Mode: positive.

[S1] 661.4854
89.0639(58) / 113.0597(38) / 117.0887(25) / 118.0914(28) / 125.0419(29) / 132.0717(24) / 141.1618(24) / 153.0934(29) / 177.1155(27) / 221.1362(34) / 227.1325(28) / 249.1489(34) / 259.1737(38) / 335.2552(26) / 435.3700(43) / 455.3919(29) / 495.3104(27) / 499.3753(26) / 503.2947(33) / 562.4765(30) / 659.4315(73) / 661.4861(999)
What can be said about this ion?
Tentative composition C34H70NaO10+. This ion alone may not settle the call. It comes off at 465 s.

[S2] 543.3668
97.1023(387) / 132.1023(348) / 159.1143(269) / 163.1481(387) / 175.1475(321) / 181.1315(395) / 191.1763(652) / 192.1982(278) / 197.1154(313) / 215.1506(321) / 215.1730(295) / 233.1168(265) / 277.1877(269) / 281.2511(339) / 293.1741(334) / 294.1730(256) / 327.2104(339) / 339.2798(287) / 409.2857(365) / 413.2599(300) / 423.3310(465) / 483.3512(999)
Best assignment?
Small ions: 163.1481 C12H19+, 97.1023 C7H13+. Formula: undetermined. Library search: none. It comes off at 465 s.

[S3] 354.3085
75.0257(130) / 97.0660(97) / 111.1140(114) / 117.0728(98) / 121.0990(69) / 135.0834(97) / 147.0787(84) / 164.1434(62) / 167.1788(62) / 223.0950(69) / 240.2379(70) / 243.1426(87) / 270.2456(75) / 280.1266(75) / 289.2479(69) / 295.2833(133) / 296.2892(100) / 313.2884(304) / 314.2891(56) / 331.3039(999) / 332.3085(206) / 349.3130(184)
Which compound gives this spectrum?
Small ions: 167.1788 C12H23+. Formula: undetermined. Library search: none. It comes off at 472 s.

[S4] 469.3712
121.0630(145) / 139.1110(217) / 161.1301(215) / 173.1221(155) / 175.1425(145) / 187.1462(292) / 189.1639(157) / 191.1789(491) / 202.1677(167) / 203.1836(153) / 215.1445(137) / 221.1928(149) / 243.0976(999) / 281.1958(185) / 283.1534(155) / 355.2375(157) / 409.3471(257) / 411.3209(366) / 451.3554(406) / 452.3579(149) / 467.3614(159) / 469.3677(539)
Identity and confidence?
Tentative composition C31H49O3+. This scan alone may not settle the call. Much of the strong signal is not assigned to this ion. It comes off at 473 s.

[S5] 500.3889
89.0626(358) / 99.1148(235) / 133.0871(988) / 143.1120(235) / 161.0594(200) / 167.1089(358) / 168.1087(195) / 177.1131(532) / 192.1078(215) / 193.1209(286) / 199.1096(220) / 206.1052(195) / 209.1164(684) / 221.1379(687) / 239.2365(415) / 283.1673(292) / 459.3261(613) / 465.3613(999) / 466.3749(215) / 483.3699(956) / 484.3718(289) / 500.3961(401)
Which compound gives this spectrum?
Formula: undetermined. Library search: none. It comes off at 475 s.

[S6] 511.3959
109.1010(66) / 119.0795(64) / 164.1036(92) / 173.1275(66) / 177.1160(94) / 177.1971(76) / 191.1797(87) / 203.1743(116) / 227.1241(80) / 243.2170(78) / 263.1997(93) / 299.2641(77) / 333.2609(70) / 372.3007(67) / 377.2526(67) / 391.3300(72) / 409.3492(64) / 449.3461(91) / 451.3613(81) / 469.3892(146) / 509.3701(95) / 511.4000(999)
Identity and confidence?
Tentative composition C28H56NaO6+. This ion alone may not settle the call. It comes off at 476 s.

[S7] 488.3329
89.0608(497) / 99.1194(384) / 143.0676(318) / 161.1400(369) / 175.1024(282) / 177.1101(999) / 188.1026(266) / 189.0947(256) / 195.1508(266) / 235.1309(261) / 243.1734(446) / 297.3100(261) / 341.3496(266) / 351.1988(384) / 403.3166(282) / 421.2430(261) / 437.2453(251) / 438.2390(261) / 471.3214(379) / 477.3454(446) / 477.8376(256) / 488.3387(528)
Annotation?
Small ions: 161.1400 C6H17N4O+, 89.0608 C4H9O2+. Formula: undetermined. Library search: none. It comes off at 490 s.

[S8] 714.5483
95.0826(56) / 99.0768(51) / 187.1530(60) / 214.1113(47) / 250.2539(155) C17H32N+ / 251.2539(66) / 262.2540(999) C18H32N+ / 263.2555(400) / 272.2569(100) C16H34NO2+ / 280.2631(141) C18H34NO+ / 281.2687(61) / 368.3240(50) / 398.9567(49) / 516.4814(142) / 517.4702(78) / 518.4934(70) C34H64NO2+ / 534.4866(526) C34H64NO3+ / 535.4888(115) / 553.5186(70) C35H69O4+ / 696.5435(405) C40H74NO8+ (loss of H2O) / 697.5482(145) / 698.5453(48)
Best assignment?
A weak lead: HexCer 34:2;O3, C40H75NO9, [M+H]+. It comes off at 502 s.

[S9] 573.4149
115.0752(43) C6H11O2+ / 127.1494(41) / 144.0713(41) / 165.0748(52) C6H13O5+ / 203.1885(38) / 211.0948(43) / 227.1645(39) C13H23O3+ / 231.2208(43) / 268.2075(38) / 291.1606(78) C17H23O4+ / 307.1794(38) / 316.0085(38) / 317.1713(785) C17H26NaO4+ / 318.1751(71) / 319.1961(44) / 388.9486(34) / 403.2444(41) C22H36NaO5+ / 414.3640(34) / 536.4153(42) / 571.3964(114) / 571.4573(77) / 573.4132(999) precursor
Annotation?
Likely formula C33H58O6 ([M+Na]+, ion C33H58NaO6+). This scan alone may not settle the call. It comes off at 510 s.

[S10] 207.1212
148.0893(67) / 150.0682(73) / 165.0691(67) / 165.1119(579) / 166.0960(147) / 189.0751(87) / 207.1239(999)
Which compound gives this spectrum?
Tentative formulas, best first: C9H19O5+, score 0.23. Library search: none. It comes off at 557 s.

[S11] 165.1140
83.0625(99) / 107.0186(101) / 124.0874(536) C6H10N3+ (loss of C2H3N) / 125.0688(90) / 135.0806(106) / 148.0869(118) C8H10N3+ (loss of NH3) / 165.1131(999) precursor
Best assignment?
Tentative composition C8H13N4+. This scan alone may not settle the call. It comes off at 572 s.

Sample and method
Source: Homo sapiens
Acquired on: maXis
Preparation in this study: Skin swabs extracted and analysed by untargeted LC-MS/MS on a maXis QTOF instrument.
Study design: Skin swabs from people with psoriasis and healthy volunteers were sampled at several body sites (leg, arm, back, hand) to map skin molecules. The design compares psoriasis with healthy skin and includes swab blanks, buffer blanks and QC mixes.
Material: skin swab
Clinical group: psoriasis
Data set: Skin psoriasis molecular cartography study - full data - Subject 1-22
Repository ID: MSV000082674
